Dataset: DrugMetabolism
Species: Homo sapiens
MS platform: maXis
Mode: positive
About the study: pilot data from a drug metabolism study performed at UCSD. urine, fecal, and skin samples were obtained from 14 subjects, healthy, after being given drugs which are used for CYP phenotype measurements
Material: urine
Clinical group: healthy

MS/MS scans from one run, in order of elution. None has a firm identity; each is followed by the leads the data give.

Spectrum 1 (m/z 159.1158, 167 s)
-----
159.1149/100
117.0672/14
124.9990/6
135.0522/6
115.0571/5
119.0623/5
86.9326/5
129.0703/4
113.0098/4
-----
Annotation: Best ion formula, uncertain: C12H15+. May be an in-source fragment.

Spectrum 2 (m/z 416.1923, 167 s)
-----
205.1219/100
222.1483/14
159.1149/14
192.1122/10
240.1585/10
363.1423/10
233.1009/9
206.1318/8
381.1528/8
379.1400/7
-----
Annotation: C19H30NO9+; most likely C19H26O9 as [M+NH4]+. No structure assigned. A better scan would help confirm this. Confidence 0.92.
Annotated peaks: 159.1149: C12H15+; 205.1219: C13H17O2+; 222.1483: C13H20NO2+; 233.1009: C10H17O6+; 240.1585: C13H22NO3+; 363.1423: C19H23O7+ (loss of 2 H2O + NH3); 381.1528: C19H25O8+ (loss of H2O + NH3)

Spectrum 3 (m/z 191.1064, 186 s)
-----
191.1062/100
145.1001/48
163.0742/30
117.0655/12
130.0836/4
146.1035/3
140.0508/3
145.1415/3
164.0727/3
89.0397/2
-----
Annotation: The ion is C12H15O2+. A better scan would help confirm this. Confidence 0.95.
Annotated peaks: 89.0397: C7H5+; 145.1001: C11H13+ (loss of CH2O2); 163.0742: C10H11O2+ (loss of C2H4); 191.1062: C12H15O2+ (precursor)

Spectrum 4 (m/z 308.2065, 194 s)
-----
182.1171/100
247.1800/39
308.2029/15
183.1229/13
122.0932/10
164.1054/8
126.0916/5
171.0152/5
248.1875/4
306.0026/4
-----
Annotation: Best ion formula, uncertain: C17H27N2O3+. What was isolated is the M+1 isotope of that ion. Confidence 0.54.
